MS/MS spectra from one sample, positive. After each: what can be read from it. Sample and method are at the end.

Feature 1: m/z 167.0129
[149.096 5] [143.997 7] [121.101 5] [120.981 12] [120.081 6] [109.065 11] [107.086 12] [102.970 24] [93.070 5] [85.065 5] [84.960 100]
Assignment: Reads as inorganic or metal-containing ion. Retention time: 1.2 min.

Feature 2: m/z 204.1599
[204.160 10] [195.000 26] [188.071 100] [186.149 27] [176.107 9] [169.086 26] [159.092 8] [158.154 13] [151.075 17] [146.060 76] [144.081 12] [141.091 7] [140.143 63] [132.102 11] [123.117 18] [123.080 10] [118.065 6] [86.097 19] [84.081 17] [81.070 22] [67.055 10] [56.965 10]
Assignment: Ion C10H22NO3+, likely [M+H]+ of C10H21NO3; structure open. Much of the strong signal is not assigned to this ion. Retention time: 1.2 min.

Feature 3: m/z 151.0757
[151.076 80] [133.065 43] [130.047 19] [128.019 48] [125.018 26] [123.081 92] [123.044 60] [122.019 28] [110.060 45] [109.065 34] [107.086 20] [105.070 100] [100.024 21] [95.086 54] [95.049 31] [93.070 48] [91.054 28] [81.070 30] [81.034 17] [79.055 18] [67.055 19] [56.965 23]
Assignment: Losses from the precursor: H2O to 133.065, CO to 123.081, C2H4 to 123.044, CH2O2 to 105.070. By mass alone: 107.086 C8H11+, 105.070 C8H9+, 95.086 C7H11+, 93.070 C7H9+, 91.054 C7H7+, 81.070 C6H9+, 79.055 C6H7+, 67.055 C5H7+. Retention time: 1.2 min.

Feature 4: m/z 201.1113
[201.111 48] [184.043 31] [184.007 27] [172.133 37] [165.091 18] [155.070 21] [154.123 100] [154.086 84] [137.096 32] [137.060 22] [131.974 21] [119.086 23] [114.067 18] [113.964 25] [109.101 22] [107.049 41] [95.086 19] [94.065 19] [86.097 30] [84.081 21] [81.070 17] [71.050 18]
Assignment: Losses from the precursor: 2 H2O to 165.091, C2H6O to 155.070, CH2O2 + H2O to 137.096. By mass alone: 109.101 C8H13+, 95.086 C7H11+, 94.065 C6H8N+, 84.081 C5H10N+, 81.070 C6H9+, 71.050 C4H7O+. Retention time: 1.2 min.

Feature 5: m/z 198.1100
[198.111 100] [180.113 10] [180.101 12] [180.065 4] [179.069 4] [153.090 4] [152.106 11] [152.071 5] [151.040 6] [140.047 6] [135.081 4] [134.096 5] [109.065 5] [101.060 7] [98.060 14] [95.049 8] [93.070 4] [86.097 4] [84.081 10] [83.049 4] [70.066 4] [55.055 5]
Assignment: Losses from the precursor: H2O to 180.101. By mass alone: 86.097 C5H12N+, 84.081 C5H10N+, 70.066 C4H8N+, 55.055 C4H7+. Retention time: 1.3 min.

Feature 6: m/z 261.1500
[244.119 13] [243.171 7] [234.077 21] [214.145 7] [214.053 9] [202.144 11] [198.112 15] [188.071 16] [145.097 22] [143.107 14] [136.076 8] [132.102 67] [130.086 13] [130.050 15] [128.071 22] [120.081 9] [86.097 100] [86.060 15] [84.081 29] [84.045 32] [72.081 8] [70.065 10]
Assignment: By mass alone: 70.065 C4H8N+. Retention time: 1.3 min.

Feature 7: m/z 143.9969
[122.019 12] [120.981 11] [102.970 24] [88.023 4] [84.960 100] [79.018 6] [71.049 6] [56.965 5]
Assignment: Reads as inorganic or metal-containing ion. Retention time: 1.3 min.

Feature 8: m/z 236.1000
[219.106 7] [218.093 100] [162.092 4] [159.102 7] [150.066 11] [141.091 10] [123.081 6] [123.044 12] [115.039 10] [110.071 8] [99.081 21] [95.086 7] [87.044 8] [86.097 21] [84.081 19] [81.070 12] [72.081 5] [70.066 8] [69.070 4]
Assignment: By mass alone: 159.102 C8H15O3+, 115.039 C5H7O3+, 87.044 C4H7O2+, 86.097 C5H12N+, 84.081 C5H10N+, 81.070 C6H9+, 70.066 C4H8N+. Retention time: 1.3 min.

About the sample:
Mass spectrometer: Q Exactive
Run type: blank
Method: C18 positive ESI, Q Exactive
Dataset: Amerindians UrbanizationGradient
Repository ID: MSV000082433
